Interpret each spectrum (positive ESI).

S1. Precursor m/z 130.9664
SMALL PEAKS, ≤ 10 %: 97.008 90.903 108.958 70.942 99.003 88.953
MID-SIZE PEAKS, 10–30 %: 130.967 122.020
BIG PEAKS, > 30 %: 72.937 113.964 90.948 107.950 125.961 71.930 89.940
Likely inorganic or metal-containing ion. Confidence 0.80. tR 0.1 min.

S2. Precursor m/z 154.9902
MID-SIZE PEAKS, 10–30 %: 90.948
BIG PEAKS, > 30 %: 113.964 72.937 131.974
Likely inorganic or metal-containing ion. Confidence 0.80. tR 0.1 min.

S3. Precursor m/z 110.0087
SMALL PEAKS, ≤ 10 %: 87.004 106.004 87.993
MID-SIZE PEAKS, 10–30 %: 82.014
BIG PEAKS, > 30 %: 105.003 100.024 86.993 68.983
Reads as magnesium adduct ion (MgC3H4NO2+). Confidence 0.96. tR 0.2 min.

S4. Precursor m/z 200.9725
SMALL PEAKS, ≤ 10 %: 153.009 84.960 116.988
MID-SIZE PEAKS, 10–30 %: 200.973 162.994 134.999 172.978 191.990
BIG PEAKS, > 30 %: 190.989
Reads as calcium adduct ion (CaC8H3NO3+). Confidence 0.93. tR 0.2 min.

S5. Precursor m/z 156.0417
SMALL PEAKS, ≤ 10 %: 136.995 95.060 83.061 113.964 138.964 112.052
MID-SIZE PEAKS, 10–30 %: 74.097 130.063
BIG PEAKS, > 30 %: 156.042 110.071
Likely inorganic or metal-containing ion. This scan alone may not settle the call. Confidence 0.61. tR 0.2 min.

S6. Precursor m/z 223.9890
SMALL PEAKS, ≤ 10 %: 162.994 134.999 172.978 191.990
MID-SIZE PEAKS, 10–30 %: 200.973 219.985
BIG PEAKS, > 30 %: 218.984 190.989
Likely metal adduct ion. Confidence 0.58. tR 0.2 min.

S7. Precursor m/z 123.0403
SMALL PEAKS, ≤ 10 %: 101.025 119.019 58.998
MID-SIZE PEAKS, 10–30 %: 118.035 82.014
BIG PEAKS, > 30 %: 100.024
Reads as magnesium adduct ion (MgC4H7N2O+). Confidence 0.89. tR 0.2 min.

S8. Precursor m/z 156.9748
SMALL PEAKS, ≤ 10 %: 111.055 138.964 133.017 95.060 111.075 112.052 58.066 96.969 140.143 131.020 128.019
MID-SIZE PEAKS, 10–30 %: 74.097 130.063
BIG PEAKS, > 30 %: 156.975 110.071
Losses from the precursor: H2O to 138.964. tR 0.3 min.

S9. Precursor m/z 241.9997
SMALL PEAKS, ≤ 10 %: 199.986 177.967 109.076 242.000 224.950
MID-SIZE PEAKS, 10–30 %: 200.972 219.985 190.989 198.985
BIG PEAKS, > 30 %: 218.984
Likely inorganic or metal-containing ion. Confidence 0.80. tR 0.3 min.

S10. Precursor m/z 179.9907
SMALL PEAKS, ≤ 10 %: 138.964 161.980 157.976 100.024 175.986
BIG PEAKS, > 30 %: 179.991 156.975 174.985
Likely inorganic or metal-containing ion. Confidence 0.80. tR 0.3 min.

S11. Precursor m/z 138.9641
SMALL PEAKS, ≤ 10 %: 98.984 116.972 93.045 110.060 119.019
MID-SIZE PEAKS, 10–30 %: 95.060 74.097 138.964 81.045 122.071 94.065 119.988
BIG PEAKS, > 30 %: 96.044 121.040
No annotation. tR 0.3 min.

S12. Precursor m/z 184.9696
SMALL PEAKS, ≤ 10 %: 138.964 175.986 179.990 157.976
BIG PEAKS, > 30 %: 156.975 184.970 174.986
Likely inorganic or metal-containing ion. This scan alone may not settle the call. Confidence 0.78. tR 0.3 min.

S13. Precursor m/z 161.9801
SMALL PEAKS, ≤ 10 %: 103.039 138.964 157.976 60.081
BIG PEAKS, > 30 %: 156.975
No annotation. tR 0.3 min.

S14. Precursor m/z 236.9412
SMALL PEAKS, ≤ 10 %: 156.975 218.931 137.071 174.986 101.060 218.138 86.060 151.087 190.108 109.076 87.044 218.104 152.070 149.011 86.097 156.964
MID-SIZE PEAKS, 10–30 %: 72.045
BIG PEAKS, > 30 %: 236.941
Likely inorganic or metal-containing ion. This scan alone may not settle the call. Confidence 0.78. tR 0.3 min.

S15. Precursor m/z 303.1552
SMALL PEAKS, ≤ 10 %: 112.896 292.899 70.065 [C4H8N+] 123.092 [C7H11N2+ (loss of C6H12O6)] 143.118 [C7H15N2O+ (loss of C6H8O5)] 84.081 [C5H10N+] 72.081 [C4H10N+] 223.016 114.893 71.926 85.078
MID-SIZE PEAKS, 10–30 %: 200.983
BIG PEAKS, > 30 %: 303.156 [C13H23N2O6+ precursor] 213.123 [C10H17N2O3+ (loss of C3H6O3)]
Composition C13H23N2O6+; not identified further. This scan alone may not settle the call. Confidence 0.92. tR 0.3 min.

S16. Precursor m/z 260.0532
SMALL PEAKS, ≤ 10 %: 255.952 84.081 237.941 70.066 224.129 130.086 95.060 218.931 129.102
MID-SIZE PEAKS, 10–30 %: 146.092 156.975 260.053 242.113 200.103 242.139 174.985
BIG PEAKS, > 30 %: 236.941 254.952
Low-mass fragments fit 95.060 C5H7N2+, 70.066 C4H8N+. tR 0.3 min.

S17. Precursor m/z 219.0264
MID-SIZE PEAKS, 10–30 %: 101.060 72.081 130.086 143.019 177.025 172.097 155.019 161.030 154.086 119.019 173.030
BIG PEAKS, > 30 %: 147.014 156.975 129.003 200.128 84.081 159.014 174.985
No confident match or formula. tR 0.3 min.

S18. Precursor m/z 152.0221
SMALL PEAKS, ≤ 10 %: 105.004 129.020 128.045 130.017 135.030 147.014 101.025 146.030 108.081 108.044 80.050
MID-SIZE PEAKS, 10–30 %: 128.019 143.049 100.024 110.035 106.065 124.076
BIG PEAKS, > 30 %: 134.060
Not annotated. tR 0.3 min.

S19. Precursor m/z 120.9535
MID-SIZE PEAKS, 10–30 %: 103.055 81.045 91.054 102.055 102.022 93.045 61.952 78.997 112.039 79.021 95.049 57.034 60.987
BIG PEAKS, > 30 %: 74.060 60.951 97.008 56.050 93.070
Not annotated. tR 0.3 min.

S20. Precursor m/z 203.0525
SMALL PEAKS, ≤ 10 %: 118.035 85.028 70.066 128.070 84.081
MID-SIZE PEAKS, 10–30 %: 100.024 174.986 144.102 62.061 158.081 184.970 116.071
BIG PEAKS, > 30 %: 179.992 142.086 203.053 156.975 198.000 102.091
Tentative composition C6H12NaO6+. This scan alone may not settle the call. Some main peaks are unassigned, so the spectrum may be mixed. tR 0.3 min.

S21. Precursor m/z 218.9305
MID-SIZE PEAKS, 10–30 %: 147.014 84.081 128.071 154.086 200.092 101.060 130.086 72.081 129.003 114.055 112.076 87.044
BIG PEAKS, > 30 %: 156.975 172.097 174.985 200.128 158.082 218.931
No confident match or formula. tR 0.3 min.

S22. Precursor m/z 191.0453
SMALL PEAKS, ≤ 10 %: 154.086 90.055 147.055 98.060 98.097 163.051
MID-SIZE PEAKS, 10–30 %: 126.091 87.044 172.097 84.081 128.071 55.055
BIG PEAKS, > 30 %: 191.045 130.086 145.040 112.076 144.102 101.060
Losses from the precursor: CO to 163.051, CO2 to 147.055, CH2O2 to 145.040. Low-mass fragments fit 128.071 C6H10NO2+, 112.076 C6H10NO+, 101.060 C5H9O2+, 87.044 C4H7O2+, 55.055 C4H7+. tR 0.4 min.

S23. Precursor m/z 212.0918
SMALL PEAKS, ≤ 10 %: 96.044 [C5H6NO+ (loss of C5H8O3)] 70.066 [C4H8N+ (loss of C6H6O4)] 168.065 [C8H10NO3+ (loss of C2H4O)] 164.071 [C9H10NO2+ (loss of CH4O2)] 193.930 195.084 188.924 124.075 [C7H10NO+ (loss of C3H4O3)]
MID-SIZE PEAKS, 10–30 %: 126.055 [C6H8NO2+ (loss of C4H6O2)] 87.044 [C4H7O2+ (loss of C6H7NO2)] 152.071 [C8H10NO2+ (loss of C2H4O2)] 166.086 [C9H12NO2+ (loss of CH2O2)] 176.071 [C10H10NO2+ (loss of 2 H2O)] 108.044 [C6H6NO+ (loss of C4H8O3)]
BIG PEAKS, > 30 %: 194.081 [C10H12NO3+ (loss of H2O)] 212.091 [C10H14NO4+ precursor]
Ion C10H14NO4+, likely [M+H]+ of C10H13NO4; structure open. Confidence 0.88. tR 0.4 min.
Structure candidates for C10H13NO4 [M+H]+, most likely first: 0.31 4-[2-formyl-5-(hydroxymethyl)pyrrol-1-yl]butanoic acid, O=Cc1ccc(CO)n1CCCC(=O)O; 0.69 not listed

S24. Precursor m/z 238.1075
SMALL PEAKS, ≤ 10 %: 110.060 [C6H8NO+ (loss of C6H8O3)] 166.087 [C9H12NO2+ (loss of C3H4O2)] 220.098 146.060 [C9H8NO+ (loss of C3H8O3)] 161.060 [C10H9O2+ (loss of C2H7NO2)] 178.087 [C10H12NO2+ (loss of C2H4O2)]
MID-SIZE PEAKS, 10–30 %: 152.071 [C8H10NO2+ (loss of C4H6O2)] 87.044 [C4H7O2+ (loss of C8H9NO2)] 222.076 [C11H12NO4+ (loss of CH4)] 194.081 [C10H12NO3+ (loss of C2H4O)] 192.066 [C10H10NO3+ (loss of C2H6O)] 221.092 108.081 [C7H10N+ (loss of C5H6O4)] 83.049 [C5H7O+ (loss of C7H9NO3)]
BIG PEAKS, > 30 %: 238.107 [C12H16NO4+ precursor] 138.055 [C7H8NO2+ (loss of C5H8O2)] 101.060 [C5H9O2+ (loss of C7H7NO2)] 55.055 [C4H7+ (loss of C8H9NO4)]
Ion C12H16NO4+, likely [M+H]+ of C12H15NO4; structure open. Confidence 0.81. tR 0.4 min.

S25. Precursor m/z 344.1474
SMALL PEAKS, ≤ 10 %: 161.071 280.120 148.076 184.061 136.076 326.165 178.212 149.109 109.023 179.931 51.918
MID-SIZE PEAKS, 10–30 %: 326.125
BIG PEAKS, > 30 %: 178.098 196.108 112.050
Low-mass fragments fit 136.076 C8H10NO+, 112.050 C4H6N3O+. tR 0.4 min.

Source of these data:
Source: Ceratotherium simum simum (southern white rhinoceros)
Acquired on: Q Exactive
Study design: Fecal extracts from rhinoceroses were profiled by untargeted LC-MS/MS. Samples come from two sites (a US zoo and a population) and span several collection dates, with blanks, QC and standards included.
Sex: female
Latitude and longitude as deposited: 32.88 N, 117.23 W
Method: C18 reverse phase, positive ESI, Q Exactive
Health: healthy
Material: feces
Setting: zoo
Extract: methanol-water (1:1)
Dataset: SD Zoo - Rhino fecal samples 2019
